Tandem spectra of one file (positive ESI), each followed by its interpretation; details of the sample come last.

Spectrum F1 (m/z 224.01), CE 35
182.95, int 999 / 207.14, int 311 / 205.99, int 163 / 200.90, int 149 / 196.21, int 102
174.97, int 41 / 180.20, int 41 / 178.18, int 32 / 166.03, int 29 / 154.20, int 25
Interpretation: Reads as inorganic or metal-containing ion. A better scan would help confirm this. Confidence 0.78. Eluted at 5.5 min.

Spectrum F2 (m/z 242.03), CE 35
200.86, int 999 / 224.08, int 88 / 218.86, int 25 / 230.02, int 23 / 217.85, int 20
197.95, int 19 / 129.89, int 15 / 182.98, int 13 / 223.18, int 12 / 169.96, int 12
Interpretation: Reads as inorganic or metal-containing ion. Confidence 0.65. Eluted at 5.6 min.

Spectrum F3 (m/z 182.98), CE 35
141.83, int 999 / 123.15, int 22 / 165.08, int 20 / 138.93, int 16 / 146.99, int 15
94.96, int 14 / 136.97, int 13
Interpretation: Reads as inorganic or metal-containing ion. Confidence 0.65. Eluted at 7.2 min.

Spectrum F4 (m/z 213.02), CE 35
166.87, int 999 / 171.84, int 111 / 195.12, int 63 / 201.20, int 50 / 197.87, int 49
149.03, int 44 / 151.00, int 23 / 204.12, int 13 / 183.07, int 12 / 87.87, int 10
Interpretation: Reads as inorganic or metal-containing ion. Confidence 0.65. Eluted at 10.0 min.

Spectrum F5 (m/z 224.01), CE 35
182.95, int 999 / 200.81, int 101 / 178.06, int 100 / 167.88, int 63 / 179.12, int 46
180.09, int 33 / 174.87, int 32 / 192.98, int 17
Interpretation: Reads as inorganic or metal-containing ion. Confidence 0.65. Eluted at 7.3 min.

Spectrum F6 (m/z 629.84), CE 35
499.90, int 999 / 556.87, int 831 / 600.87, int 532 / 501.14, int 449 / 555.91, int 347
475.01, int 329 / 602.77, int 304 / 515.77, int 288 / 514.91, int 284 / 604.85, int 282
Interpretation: Reads as inorganic or metal-containing ion. Confidence 0.65. Eluted at 9.4 min.

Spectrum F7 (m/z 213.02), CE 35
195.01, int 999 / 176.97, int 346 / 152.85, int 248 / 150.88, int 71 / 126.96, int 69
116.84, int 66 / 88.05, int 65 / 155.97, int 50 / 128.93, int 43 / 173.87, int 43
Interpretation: Reads as inorganic or metal-containing ion. Confidence 0.65. Eluted at 9.2 min.

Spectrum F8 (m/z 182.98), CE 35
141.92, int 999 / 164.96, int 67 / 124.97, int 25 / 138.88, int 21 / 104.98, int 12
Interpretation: Reads as inorganic or metal-containing ion. Confidence 0.65. Eluted at 6.0 min.

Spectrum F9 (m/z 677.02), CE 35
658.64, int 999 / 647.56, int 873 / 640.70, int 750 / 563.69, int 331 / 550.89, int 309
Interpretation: Reads as inorganic or metal-containing ion. Confidence 0.65. Eluted at 6.3 min.

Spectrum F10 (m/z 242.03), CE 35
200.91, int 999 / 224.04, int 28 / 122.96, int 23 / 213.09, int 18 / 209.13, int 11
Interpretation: Reads as inorganic or metal-containing ion. Confidence 0.65. Eluted at 7.8 min.

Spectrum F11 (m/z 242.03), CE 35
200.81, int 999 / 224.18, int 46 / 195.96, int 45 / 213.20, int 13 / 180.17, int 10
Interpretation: Reads as inorganic or metal-containing ion. Confidence 0.65. Eluted at 6.1 min.

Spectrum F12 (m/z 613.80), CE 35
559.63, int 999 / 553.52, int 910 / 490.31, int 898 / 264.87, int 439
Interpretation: Reads as inorganic or metal-containing ion. Confidence 0.65. Eluted at 5.9 min.

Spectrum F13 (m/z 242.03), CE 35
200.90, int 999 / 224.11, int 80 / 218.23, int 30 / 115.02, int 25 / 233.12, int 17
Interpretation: Reads as inorganic or metal-containing ion. Confidence 0.65. Eluted at 9.1 min.

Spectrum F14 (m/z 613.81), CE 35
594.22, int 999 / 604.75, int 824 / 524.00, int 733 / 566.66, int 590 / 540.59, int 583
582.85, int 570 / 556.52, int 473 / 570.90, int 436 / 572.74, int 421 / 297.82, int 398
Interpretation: Reads as inorganic or metal-containing ion. Confidence 0.65. Eluted at 7.3 min.

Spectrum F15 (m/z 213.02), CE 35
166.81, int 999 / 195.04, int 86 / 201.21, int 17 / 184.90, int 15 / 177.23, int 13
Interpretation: Reads as inorganic or metal-containing ion. Confidence 0.65. Eluted at 9.1 min.

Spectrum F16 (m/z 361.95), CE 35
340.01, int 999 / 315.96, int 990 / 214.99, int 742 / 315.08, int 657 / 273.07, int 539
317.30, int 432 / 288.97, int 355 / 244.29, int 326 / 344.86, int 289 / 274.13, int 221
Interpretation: Reads as multiply charged ion. This ion alone may not settle the call. Confidence 0.90. Eluted at 9.8 min.

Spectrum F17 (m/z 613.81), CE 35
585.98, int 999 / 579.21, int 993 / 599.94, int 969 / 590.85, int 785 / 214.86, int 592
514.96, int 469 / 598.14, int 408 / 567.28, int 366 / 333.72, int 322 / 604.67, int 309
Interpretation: Reads as inorganic or metal-containing ion. Confidence 0.65. Eluted at 9.3 min.

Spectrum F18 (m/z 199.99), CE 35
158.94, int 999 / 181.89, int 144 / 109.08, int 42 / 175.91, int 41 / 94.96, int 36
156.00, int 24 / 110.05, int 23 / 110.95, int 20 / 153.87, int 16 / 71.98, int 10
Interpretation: Reads as inorganic or metal-containing ion. Confidence 0.65. Eluted at 6.4 min.

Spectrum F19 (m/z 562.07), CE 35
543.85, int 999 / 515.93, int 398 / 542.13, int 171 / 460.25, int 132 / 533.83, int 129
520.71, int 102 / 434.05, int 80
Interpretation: Reads as inorganic or metal-containing ion. Confidence 0.65. Eluted at 6.0 min.

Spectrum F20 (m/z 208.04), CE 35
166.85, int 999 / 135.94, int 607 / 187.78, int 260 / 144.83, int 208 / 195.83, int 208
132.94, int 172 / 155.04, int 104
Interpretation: Reads as inorganic or metal-containing ion. Confidence 0.65. Eluted at 9.6 min.

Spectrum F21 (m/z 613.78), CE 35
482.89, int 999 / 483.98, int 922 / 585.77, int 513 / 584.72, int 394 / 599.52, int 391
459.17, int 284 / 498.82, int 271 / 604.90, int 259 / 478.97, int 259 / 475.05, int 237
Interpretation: Reads as inorganic or metal-containing ion. Confidence 0.65. Eluted at 9.9 min.

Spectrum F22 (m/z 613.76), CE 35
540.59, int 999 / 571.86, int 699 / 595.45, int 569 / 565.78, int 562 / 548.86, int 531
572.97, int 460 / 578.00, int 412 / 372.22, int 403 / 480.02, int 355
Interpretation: Reads as inorganic or metal-containing ion. Confidence 0.65. Eluted at 6.0 min.

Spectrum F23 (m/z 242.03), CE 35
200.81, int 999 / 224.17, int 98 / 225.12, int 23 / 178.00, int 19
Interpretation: Reads as inorganic or metal-containing ion. Confidence 0.65. Eluted at 7.0 min.

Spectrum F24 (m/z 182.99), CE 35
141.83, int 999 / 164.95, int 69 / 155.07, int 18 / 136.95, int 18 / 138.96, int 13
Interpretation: Reads as inorganic or metal-containing ion. Confidence 0.65. Eluted at 5.5 min.

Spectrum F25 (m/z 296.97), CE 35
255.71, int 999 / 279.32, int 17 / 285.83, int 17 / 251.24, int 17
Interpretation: Reads as inorganic or metal-containing ion. Confidence 0.65. Eluted at 9.7 min.

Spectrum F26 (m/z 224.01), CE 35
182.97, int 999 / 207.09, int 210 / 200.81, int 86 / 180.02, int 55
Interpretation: Reads as inorganic or metal-containing ion. Confidence 0.65. Eluted at 6.9 min.

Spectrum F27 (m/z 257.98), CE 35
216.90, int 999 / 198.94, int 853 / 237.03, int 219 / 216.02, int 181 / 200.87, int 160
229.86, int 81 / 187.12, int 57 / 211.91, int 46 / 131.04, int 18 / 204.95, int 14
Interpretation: Reads as inorganic or metal-containing ion. Confidence 0.65. Eluted at 9.5 min.

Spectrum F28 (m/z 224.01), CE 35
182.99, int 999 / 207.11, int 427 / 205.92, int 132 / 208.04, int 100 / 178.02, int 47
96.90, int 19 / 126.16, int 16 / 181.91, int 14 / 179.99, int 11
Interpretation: Reads as inorganic or metal-containing ion. A better scan would help confirm this. Confidence 0.78. Eluted at 7.7 min.

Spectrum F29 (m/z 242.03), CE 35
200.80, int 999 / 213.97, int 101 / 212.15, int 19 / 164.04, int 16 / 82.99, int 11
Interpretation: Reads as inorganic or metal-containing ion. Confidence 0.65. Eluted at 5.1 min.

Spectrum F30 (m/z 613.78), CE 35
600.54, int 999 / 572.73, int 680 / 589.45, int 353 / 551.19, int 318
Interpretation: Reads as inorganic or metal-containing ion. Confidence 0.65. Eluted at 7.0 min.

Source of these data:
Listed for the study as a whole: food metagenome, blank sample
Mass spectrometer: LTQ-FT (Thermo Fisher Scientific)
Sample metadata: food: Lactic acid bacteria beverages; organism: food metagenome
Dataset: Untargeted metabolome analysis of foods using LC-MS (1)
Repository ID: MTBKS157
